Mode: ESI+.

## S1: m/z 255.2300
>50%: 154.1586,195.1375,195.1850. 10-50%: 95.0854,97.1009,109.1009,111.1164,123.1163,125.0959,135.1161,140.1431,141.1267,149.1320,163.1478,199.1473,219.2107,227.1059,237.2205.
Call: C16H31O2+; most likely C16H30O2 as [M+H]+. No structure assigned. Retention 23.8 min.

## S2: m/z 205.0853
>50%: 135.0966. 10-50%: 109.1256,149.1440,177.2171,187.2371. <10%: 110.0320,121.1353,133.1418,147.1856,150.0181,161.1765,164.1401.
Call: The ion is C12H13O3+. This scan alone may not settle the call. Much of the strong signal is not assigned to this ion. Retention 23.8 min.

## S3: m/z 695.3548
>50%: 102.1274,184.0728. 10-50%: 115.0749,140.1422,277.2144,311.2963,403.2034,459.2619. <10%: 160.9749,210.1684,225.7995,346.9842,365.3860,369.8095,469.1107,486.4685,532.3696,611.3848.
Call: Ion formula probably C35H57N2O8P2+. This ion alone may not settle the call. Retention 23.9 min.
Peak assignments: 365.3860 = C24H49N2+ | 277.2144 = C18H29O2+ | 184.0728 = C5H15NO4P+ | 140.1422 = C9H18N+ | 115.0749 = C6H11O2+ | 102.1274 = C6H16N+

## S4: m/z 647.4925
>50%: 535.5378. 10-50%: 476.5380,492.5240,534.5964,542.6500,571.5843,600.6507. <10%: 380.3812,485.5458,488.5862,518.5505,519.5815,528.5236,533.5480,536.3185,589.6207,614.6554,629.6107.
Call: Ion formula probably C36H68N2NaO6+. This scan alone may not settle the call. Much of the strong signal is not assigned to this ion. Retention 23.9 min.

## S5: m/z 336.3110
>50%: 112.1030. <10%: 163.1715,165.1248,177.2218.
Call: The ion is C19H38N5+. This scan alone may not settle the call. Much of the strong signal is not assigned to this ion. Retention 24.0 min.

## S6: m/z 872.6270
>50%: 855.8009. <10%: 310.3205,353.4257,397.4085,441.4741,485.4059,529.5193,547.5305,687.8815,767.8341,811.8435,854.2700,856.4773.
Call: The ion is C44H90NO15+. This scan alone may not settle the call. Much of the strong signal is not assigned to this ion. Retention 24.1 min.

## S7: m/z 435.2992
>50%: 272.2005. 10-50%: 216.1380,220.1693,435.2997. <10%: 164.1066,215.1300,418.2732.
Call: C28H39N2O2+; most likely C28H38N2O2 as [M+H]+. No structure assigned. Retention 24.1 min.
Peak assignments: 435.2997 = precursor | 272.2005 = C18H26NO+ | 220.1693 = C14H22NO+ | 216.1380 = C14H18NO+

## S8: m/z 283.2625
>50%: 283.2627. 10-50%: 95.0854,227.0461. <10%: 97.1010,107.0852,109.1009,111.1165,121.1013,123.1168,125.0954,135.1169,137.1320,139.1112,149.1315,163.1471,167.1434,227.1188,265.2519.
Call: C18H35O2+; most likely C18H34O2 as [M+H]+. No structure assigned. Retention 24.2 min.
Peak assignments: 283.2627 = precursor | 265.2519 = C18H33O+ | 167.1434 = C11H19O+ | 149.1315 = C11H17+ | 139.1112 = C9H15O+ | 137.1320 = C10H17+ | 135.1169 = C10H15+ | 125.0954 = C8H13O+ | 123.1168 = C9H15+ | 121.1013 = C9H13+ | 111.1165 = C8H15+ | 109.1009 = C8H13+ | 107.0852 = C8H11+ | 97.1010 = C7H13+ | 95.0854 = C7H11+

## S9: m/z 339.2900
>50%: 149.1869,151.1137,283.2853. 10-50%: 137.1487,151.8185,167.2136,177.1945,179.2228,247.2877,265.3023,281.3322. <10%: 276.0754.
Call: The ion is C21H39O3+. This scan alone may not settle the call. Much of the strong signal is not assigned to this ion. Retention 24.2 min.

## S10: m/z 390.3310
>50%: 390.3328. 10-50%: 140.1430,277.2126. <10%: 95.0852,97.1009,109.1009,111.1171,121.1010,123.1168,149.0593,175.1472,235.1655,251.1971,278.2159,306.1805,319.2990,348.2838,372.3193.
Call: Formula candidates: C20H44N3O4+ (81% of fragment height). If right, neutral C20H43N3O4, [M+H]+. Assuming C20H44N3O4+: assigned ions: 372.3193 C20H42N3O3+, 348.2838 C17H38N3O4+, 277.2126 C13H29N2O4+, 251.1971 C11H27N2O4+, 235.1655 C10H23N2O4+, 175.1472 C13H19+, 149.0593 C9H9O2+, 140.1430 C9H18N+, 123.1168 C9H15+, 121.1010 C9H13+, 111.1171 C8H15+, 109.1009 C8H13+, 97.1009 C7H13+, 95.0852 C7H11+. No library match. Retention 24.2 min.

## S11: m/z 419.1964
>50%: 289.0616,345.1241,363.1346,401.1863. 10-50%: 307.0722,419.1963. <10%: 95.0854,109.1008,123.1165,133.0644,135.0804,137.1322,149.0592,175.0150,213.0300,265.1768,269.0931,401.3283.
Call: Ion formula probably C23H32O5P+. Retention 24.3 min.
Peak assignments: 419.1963 = precursor | 401.1863 = C23H30O4P+ | 363.1346 = C19H24O5P+ | 345.1241 = C19H22O4P+ | 307.0722 = C15H16O5P+ | 289.0616 = C15H14O4P+

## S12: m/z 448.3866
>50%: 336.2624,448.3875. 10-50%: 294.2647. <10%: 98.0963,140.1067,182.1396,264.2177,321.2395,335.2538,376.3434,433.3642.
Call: Formula candidates: C27H50N3O2+ (100% of fragment height). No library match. Retention 24.4 min.

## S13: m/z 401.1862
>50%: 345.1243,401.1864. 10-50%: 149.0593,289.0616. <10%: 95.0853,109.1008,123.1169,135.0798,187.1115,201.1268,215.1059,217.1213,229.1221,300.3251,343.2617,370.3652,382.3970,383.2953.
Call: Precursor loses C4H8 to 345.1243. Formula candidates: C23H30O4P+ (75% of fragment height). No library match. Retention 24.4 min.

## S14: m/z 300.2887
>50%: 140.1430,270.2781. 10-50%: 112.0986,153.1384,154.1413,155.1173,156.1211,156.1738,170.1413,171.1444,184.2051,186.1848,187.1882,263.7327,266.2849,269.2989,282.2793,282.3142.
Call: C18H38NO2+; most likely C18H37NO2 as [M+H]+. No structure assigned. Retention 24.4 min.

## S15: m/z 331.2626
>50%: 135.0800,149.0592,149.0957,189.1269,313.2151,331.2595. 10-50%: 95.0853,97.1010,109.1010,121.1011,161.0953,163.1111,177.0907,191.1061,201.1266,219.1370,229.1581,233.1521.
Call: Low-mass fragments fit 121.1011 C9H13+, 109.1010 C8H13+, 97.1010 C7H13+, 95.0853 C7H11+. No formula scored well. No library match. Retention 24.5 min.

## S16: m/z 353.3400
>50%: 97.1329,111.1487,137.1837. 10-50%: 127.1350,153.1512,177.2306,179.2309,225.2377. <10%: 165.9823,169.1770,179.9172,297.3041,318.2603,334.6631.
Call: The ion is C23H45O2+. This scan alone may not settle the call. Much of the strong signal is not assigned to this ion. Retention 24.6 min.

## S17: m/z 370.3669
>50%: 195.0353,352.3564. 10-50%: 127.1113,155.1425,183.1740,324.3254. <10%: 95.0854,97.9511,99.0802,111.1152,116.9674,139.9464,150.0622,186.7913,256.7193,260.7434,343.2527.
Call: Ion formula probably C23H48NO2+. Retention 24.7 min.
Peak assignments: 352.3564 = C23H46NO+ | 324.3254 = C21H42NO+ | 183.1740 = C12H23O+ | 155.1425 = C10H19O+ | 127.1113 = C8H15O+ | 99.0802 = C6H11O+ | 95.0854 = C7H11+

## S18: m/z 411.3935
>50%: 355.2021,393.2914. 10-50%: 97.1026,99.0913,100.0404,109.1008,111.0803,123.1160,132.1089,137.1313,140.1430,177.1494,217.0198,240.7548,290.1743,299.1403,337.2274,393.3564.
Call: Low-mass fragments fit 140.1430 C9H18N+, 123.1160 C9H15+, 109.1008 C8H13+, 99.0913 C5H11N2+. No formula scored well. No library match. Retention 24.7 min.

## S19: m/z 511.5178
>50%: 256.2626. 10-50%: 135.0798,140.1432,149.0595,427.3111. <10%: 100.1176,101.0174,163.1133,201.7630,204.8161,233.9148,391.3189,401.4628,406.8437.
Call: Ion formula probably C32H67N2O2+. Retention 24.7 min.
Peak assignments: 256.2626 = C16H34NO+ | 140.1432 = C9H18N+ | 135.0798 = C9H11O+

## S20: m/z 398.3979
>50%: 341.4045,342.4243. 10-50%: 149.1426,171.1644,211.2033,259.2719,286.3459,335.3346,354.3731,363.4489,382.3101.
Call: Ion formula probably C25H52NO2+. Much of the strong signal is not assigned to this ion. Retention 24.7 min.

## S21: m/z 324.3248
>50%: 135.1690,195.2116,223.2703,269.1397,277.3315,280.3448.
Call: The ion is C21H42NO+. This scan alone may not settle the call. Retention 24.8 min.

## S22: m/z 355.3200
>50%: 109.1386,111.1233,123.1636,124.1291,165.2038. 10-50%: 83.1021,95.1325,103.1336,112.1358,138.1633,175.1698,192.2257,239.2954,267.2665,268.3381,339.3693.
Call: Ion formula probably C22H43O3+. This scan alone may not settle the call. Much of the strong signal is not assigned to this ion. Retention 24.9 min.

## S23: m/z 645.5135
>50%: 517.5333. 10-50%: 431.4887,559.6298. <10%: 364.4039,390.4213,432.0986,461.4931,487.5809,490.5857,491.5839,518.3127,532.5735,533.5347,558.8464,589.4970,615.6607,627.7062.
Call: Reads as inorganic or metal-containing ion. This scan alone may not settle the call. Retention 24.9 min.

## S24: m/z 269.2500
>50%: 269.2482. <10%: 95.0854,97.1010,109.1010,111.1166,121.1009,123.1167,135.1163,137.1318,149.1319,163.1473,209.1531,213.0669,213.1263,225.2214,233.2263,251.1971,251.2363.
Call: No formula scored well. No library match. Retention 24.9 min.

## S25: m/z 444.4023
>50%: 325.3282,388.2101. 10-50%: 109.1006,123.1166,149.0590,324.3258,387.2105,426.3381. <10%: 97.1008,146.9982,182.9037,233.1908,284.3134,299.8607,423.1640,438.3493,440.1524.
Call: Ion formula probably C26H54NO4+. This scan alone may not settle the call. Retention 25.0 min.

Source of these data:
Sample origin: Homo sapiens
Mass spectrometer: LTQ Orbitrap Velos
Study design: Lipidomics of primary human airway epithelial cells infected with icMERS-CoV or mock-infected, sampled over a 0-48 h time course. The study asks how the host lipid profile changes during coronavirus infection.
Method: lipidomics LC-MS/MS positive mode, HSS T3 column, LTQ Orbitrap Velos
Time: 0 h
Material: primary human airway epithelial cells
Treatment: mock infection
Title: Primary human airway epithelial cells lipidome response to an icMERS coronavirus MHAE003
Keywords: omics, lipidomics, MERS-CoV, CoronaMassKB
